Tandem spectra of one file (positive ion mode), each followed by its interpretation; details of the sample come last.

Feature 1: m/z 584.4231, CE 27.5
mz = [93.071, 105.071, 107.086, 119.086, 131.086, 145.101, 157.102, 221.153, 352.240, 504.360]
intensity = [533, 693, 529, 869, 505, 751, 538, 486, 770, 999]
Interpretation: Fragments with one fitting formula: 157.102 C12H13+, 145.101 C11H13+, 131.086 C10H11+, 119.086 C9H11+, 107.086 C8H11+, 105.071 C8H9+, 93.071 C7H9+.

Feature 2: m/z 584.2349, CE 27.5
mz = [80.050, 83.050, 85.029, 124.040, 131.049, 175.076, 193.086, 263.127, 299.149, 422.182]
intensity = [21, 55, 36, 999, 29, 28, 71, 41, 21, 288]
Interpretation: Candidate ion formulas, none certain: C27H38NO13+, score 0.83. Top candidate: [M+NH4]+ of C27H34O13. Under C27H38NO13+: peaks explained: 422.182 C21H28NO8+, 193.086 C11H13O3+, 83.050 C5H7O+. Precursor loses C6H10O5 to 422.182.

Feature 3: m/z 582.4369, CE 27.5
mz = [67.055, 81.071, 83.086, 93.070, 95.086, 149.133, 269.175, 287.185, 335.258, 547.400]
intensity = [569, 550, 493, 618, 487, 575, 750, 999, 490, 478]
assignment = ["C5H7+", "C6H9+", "C6H11+", "C7H9+", "C7H11+", "C11H17+", "C15H25O4+", "C15H27O5+", "C21H35O3+", "C33H55O6+ (H2O + NH3 lost)"]
Interpretation: Best ion formula, uncertain: C33H60NO7+. Estimated probability 0.83.

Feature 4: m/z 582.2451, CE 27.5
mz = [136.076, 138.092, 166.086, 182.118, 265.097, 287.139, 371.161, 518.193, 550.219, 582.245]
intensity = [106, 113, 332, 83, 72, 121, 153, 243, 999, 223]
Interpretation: Candidate ion formulas, none certain: C30H36N3O9+, score 0.24. Precursor loses CH4O to 550.219. Fragments with one fitting formula: 138.092 C8H12NO+, 136.076 C8H10NO+.

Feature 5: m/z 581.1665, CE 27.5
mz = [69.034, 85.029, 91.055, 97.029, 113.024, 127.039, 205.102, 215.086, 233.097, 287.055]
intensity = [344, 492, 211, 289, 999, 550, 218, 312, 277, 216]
assignment = ["C4H5O+", "C4H5O2+", "C7H7+", "C5H5O2+", "C5H5O3+", "C6H7O3+", "C16H13+", "C17H11+", "C17H13O+", "C15H11O6+"]
Interpretation: Best ion formula, uncertain: C30H29O12+. Estimated probability 0.59.

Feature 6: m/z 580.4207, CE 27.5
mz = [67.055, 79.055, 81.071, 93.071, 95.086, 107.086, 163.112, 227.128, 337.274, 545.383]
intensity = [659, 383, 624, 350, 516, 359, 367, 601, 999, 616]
assignment = ["C5H7+", "C6H7+", "C6H9+", "C7H9+", "C7H11+", "C8H11+", "C11H15O+", "C12H19O4+", "C21H37O3+", "C33H53O6+ (H2O + NH3 lost)"]
Interpretation: Best ion formula, uncertain: C33H58NO7+.

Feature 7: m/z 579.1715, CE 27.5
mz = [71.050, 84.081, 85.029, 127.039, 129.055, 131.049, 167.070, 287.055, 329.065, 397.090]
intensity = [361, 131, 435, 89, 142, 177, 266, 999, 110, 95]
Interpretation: Fragments with one fitting formula: 129.055 C6H9O3+, 127.039 C6H7O3+, 85.029 C4H5O2+, 84.081 C5H10N+.

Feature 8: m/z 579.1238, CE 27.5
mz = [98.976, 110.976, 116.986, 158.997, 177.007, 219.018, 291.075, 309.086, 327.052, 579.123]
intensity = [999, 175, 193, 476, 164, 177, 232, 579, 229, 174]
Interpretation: Not annotated.

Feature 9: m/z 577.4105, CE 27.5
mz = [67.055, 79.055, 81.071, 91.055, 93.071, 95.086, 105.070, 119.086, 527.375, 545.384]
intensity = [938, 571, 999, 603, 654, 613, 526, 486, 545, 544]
assignment = ["C5H7+", "C6H7+", "C6H9+", "C7H7+", "C7H9+", "C7H11+", "C8H9+", "C9H11+", "C33H51O5+ (CH6O2 lost)", "C33H53O6+ (CH4O lost)"]
Interpretation: C34H57O7+; most likely C34H56O7 as [M+H]+. No structure assigned. Estimated probability 0.76.

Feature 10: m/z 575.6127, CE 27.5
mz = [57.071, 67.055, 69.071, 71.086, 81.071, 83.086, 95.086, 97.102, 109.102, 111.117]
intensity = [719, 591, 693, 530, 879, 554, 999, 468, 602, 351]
assignment = ["C4H9+", "C5H7+", "C5H9+", "C5H11+", "C6H9+", "C6H11+", "C7H11+", "C7H13+", "C8H13+", "C8H15+"]
Interpretation: Best ion formula, uncertain: C40H79O+. Estimated probability 0.81.

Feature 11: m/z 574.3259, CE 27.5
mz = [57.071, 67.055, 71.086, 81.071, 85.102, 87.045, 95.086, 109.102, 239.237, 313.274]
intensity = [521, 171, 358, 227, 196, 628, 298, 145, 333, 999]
assignment = ["C4H9+", "C5H7+", "C5H11+", "C6H9+", "C6H13+", "C4H7O2+", "C7H11+", "C8H13+", "C16H31O+", "C19H37O3+"]
Interpretation: Best ion formula, uncertain: C25H52NO11S+. This spectrum alone may not be enough to confirm it. Estimated probability 0.70.

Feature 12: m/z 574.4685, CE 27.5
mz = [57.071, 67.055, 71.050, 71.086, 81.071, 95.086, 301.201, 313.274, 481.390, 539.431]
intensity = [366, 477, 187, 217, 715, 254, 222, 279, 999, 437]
assignment = ["C4H9+", "C5H7+", "C4H7O+", "C5H11+", "C6H9+", "C7H11+", "C16H29O5+", "C19H37O3+", "C29H53O5+ (C3H11NO2 lost)", "C32H59O6+ (H2O + NH3 lost)"]
Interpretation: Best ion formula, uncertain: C32H64NO7+.

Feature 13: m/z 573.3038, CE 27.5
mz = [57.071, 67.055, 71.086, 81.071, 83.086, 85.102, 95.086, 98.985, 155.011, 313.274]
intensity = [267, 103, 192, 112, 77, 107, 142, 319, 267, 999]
assignment = ["C4H9+", "C5H7+", "C5H11+", "C6H9+", "C6H11+", "C6H13+", "C7H11+", "H4O4P+", "C3H8O5P+", "C19H37O3+"]
Interpretation: Likely the lipid LPI 16:0 (C25H49O12P, [M+H]+). Estimated probability 0.79.

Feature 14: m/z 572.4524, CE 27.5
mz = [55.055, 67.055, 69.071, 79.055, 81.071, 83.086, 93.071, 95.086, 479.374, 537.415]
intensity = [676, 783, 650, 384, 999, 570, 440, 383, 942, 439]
assignment = ["C4H7+", "C5H7+", "C5H9+", "C6H7+", "C6H9+", "C6H11+", "C7H9+", "C7H11+", "C29H51O5+ (C3H11NO2 lost)", "C32H57O6+ (H2O + NH3 lost)"]
Interpretation: Best ion formula, uncertain: C32H62NO7+.

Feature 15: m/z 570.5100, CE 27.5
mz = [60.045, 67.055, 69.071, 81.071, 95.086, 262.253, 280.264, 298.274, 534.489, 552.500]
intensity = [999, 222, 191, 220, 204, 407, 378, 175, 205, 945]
assignment = ["C2H6NO+", "C5H7+", "C5H9+", "C6H9+", "C7H11+", "C18H32N+", "C18H34NO+", "C18H36NO2+", "C34H64NO3+ (2 H2O lost)", "C34H66NO4+ (H2O lost)"]
Interpretation: C34H68NO5+; most likely C34H67NO5 as [M+H]+. No structure assigned. Estimated probability 0.98.

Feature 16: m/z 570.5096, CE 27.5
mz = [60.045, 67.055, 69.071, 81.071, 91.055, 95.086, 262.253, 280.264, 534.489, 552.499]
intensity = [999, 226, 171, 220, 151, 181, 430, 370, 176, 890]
assignment = ["C2H6NO+", "C5H7+", "C5H9+", "C6H9+", "C7H7+", "C7H11+", "C18H32N+", "C18H34NO+", "C34H64NO3+ (2 H2O lost)", "C34H66NO4+ (H2O lost)"]
Interpretation: C34H68NO5+; most likely C34H67NO5 as [M+H]+. No structure assigned. Estimated probability 0.98.

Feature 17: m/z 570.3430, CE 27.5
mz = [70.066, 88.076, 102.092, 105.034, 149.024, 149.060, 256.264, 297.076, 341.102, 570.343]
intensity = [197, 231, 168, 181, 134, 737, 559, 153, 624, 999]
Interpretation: Candidate ion formulas, none certain: C33H48NO7+, score 0.80. Under C33H48NO7+: main product ions: 341.102 C19H17O6+, 297.076 C17H13O5+, 256.264 C16H34NO+, 149.060 C9H9O2+, 149.024 C8H5O3+, 105.034 C7H5O+, 102.092 C5H12NO+, 88.076 C4H10NO+, 70.066 C4H8N+.

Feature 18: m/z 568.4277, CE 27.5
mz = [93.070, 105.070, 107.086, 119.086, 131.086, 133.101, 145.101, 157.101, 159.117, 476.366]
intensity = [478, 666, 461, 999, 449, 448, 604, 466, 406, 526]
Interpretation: Candidate ion formulas, none certain: C36H59NO2P+, score 0.12. Fragments with one fitting formula: 159.117 C12H15+, 157.101 C12H13+, 145.101 C11H13+, 133.101 C10H13+, 131.086 C10H11+, 119.086 C9H11+, 107.086 C8H11+, 105.070 C8H9+, 93.070 C7H9+.

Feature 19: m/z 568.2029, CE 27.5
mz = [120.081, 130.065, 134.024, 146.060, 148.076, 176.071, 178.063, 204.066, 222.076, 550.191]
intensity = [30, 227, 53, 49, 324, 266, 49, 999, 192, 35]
assignment = ["", "C9H8N+", "C7H4NO2+", "C9H8NO+", "C9H10NO+", "C10H10NO2+", "", "C11H10NO3+", "C11H12NO4+", ""]
Interpretation: C26H34NO13+; most likely C26H33NO13 as [M+H]+. No structure assigned. Estimated probability 0.75.

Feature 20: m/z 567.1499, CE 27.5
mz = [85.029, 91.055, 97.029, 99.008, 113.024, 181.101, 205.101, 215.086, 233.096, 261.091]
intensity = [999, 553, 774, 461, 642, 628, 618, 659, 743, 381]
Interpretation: Candidate ion formulas, none certain: C29H27O12+, score 0.70. Top candidate: [M+H]+ of C29H26O12. Under C29H27O12+: fragment formulas: 261.091 C18H13O2+, 233.096 C17H13O+, 215.086 C17H11+, 205.101 C16H13+, 181.101 C14H13+, 113.024 C5H5O3+, 99.008 C4H3O3+, 97.029 C5H5O2+, 91.055 C7H7+, 85.029 C4H5O2+.

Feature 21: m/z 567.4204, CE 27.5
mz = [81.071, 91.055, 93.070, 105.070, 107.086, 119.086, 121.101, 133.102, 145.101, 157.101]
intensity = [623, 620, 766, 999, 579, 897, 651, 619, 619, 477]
assignment = ["C6H9+", "C7H7+", "C7H9+", "C8H9+", "C8H11+", "C9H11+", "C9H13+", "C10H13+", "C11H13+", "C12H13+"]
Interpretation: Best ion formula, uncertain: C40H55O2+. Estimated probability 0.82.

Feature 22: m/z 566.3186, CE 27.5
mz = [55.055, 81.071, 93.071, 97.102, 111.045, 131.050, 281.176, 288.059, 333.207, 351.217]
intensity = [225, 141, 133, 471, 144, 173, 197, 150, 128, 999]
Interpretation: Fragments with one fitting formula: 111.045 C6H7O2+, 97.102 C7H13+, 93.071 C7H9+, 81.071 C6H9+.

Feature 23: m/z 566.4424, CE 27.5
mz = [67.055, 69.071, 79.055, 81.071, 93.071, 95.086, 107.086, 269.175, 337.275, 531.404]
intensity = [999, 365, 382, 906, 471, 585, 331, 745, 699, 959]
assignment = ["C5H7+", "C5H9+", "C6H7+", "C6H9+", "C7H9+", "C7H11+", "C8H11+", "C15H25O4+", "C21H37O3+", "C33H55O5+ (H2O + NH3 lost)"]
Interpretation: Best ion formula, uncertain: C33H60NO6+.

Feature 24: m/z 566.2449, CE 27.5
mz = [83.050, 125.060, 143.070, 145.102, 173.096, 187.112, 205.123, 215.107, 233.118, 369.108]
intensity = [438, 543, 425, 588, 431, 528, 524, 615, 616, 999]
assignment = ["C5H7O+", "C7H9O2+", "C7H11O3+", "C11H13+", "C12H13O+", "C13H15O+", "C13H17O2+", "C14H15O2+", "C14H17O3+", ""]
Interpretation: The ion is C24H40NO14+. Estimated probability 0.96.

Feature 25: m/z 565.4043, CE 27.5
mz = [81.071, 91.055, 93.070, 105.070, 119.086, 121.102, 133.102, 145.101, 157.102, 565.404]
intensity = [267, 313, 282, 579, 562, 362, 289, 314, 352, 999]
assignment = ["C6H9+", "C7H7+", "C7H9+", "C8H9+", "C9H11+", "C9H13+", "C10H13+", "C11H13+", "C12H13+", "C40H53O2+ (precursor)"]
Interpretation: Tentatively CC(C#CC1=C(C)CC(O)CC1(C)C)=CC=CC(C)=CC=CC=C(C)C=CC=C(C)C#CC1C(C)=CC(O)CC1(C)C or a related isomer (C40H52O2, [M+H]+). Estimated probability 0.51.
Chance of each structure: 0.05 violaxanthin, CC(C=CC=C(C)C=CC12OC1(C)CC(O)CC2(C)C)=CC=CC=C(C)C=CC=C(C)C=CC12OC1(C)CC(O)CC2(C)C as [M+H-2H2O]+ | 0.05 CC(C#CC1=C(C)CC(O)CC1(C)C)=CC=CC(C)=CC=CC=C(C)C=CC=C(C)C#CC1C(C)=CC(O)CC1(C)C as [M+H]+ | 0.90 other

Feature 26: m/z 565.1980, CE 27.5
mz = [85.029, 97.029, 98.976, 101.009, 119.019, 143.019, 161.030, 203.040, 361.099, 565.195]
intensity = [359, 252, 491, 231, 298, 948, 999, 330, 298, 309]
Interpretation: Fragments with one fitting formula: 97.029 C5H5O2+, 85.029 C4H5O2+.

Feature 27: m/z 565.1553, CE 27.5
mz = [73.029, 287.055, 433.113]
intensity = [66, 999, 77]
assignment = ["C3H5O2+", "C15H11O6+", "C21H21O10+"]
Interpretation: Tentatively Kaempferol 3-xylosyl-(1->2)-rhamnoside, CC1OC(Oc2c(-c3ccc(O)cc3)oc3cc(O)cc(O)c3c2=O)C(OC2OCC(O)C(O)C2O)C(O)C1O or a related isomer (C26H28O14, [M+H]+). Class: Flavonoids. Estimated probability 0.51.

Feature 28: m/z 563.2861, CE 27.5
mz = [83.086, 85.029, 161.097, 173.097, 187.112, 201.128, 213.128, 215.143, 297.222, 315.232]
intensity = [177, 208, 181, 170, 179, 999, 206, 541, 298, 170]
assignment = ["C6H11+", "C4H5O2+", "C11H13O+", "C12H13O+", "C13H15O+", "C14H17O+", "C15H17O+", "C15H19O+", "C21H29O+", "C21H31O2+"]
Interpretation: Best ion formula, uncertain: C30H43O10+. Estimated probability 0.82.

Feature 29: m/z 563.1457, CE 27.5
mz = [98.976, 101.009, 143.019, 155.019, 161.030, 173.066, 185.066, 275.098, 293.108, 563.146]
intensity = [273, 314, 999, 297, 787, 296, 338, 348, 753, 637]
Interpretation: Not annotated.

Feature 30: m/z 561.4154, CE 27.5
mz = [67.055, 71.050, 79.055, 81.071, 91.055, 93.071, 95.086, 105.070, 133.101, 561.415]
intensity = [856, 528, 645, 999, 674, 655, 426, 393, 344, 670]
assignment = ["C5H7+", "C4H7O+", "C6H7+", "C6H9+", "C7H7+", "C7H9+", "C7H11+", "C8H9+", "C10H13+", "C34H57O6+ (precursor)"]
Interpretation: Best ion formula, uncertain: C34H57O6+. Estimated probability 0.59.

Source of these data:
Source given for the study: Euonymus alatus
MS platform: Q Exactive
Title: Reference metabolome of Euonymus alatus, several tissues, redundant spectra removed
